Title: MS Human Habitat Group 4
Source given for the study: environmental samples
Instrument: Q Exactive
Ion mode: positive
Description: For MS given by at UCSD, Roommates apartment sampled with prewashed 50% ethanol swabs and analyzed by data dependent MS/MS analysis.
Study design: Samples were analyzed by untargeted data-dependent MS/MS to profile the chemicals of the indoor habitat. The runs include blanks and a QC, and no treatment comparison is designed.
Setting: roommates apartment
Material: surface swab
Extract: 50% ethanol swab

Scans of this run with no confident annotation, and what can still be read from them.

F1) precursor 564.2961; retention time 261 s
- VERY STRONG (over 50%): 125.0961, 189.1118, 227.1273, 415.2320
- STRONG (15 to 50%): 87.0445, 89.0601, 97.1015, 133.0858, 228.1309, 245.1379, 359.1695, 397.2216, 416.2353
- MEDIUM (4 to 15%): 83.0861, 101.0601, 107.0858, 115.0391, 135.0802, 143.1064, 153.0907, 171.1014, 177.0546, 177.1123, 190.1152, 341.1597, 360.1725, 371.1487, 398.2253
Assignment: Fragments with one fitting formula: 125.0961 C8H13O+, 115.0391 C5H7O3+, 107.0858 C8H11+, 101.0601 C5H9O2+, 97.1015 C7H13+, 89.0601 C4H9O2+, 87.0445 C4H7O2+, 83.0861 C6H11+. Commonly read as 89.0601 (polyethylene glycol unit), though other structures fit.

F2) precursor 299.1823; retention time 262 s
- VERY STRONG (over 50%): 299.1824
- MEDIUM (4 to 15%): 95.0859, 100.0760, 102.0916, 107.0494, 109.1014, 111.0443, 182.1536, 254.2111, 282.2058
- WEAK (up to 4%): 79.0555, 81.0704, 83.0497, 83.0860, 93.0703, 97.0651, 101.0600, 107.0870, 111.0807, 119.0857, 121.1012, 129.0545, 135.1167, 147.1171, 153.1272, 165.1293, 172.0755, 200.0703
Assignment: Likely formula C14H28O5 ([M+Na]+, ion C14H28NaO5+). This ion alone may not settle the call. (p = 0.77).
Peaks:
- 81.0704 = C6H9+
- 83.0497 = C5H7O+
- 83.0860 = C6H11+
- 93.0703 = C7H9+
- 95.0859 = C7H11+
- 97.0651 = C6H9O+
- 101.0600 = C5H9O2+ (loss of C9H19NaO3)
- 107.0494 = C7H7O+ (loss of C7H21NaO4)
- 109.1014 = C8H13+ (loss of C6H15NaO5)
- 111.0443 = C6H7O2+ (loss of C8H21NaO3)
- 111.0807 = C7H11O+ (loss of C7H17NaO4)
- 119.0857 = C9H11+ (loss of C5H17NaO5)
- 121.1012 = C9H13+ (loss of C5H15NaO5)
- 129.0545 = C6H9O3+ (loss of C8H19NaO2)
- 135.1167 = C10H15+ (loss of C4H13NaO5)
- 147.1171 = C11H15+ (loss of C3H13NaO5)
- 153.1272 = C10H17O+ (loss of C4H11NaO4)
- 299.1824 = precursor

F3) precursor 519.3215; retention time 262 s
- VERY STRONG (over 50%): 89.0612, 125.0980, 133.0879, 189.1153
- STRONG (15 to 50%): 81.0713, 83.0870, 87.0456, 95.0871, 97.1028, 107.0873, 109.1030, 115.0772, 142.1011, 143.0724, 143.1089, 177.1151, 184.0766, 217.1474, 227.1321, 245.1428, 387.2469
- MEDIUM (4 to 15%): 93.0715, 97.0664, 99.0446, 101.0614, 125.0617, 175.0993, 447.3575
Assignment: Fragments with one fitting formula: 99.0446 C5H7O2+.
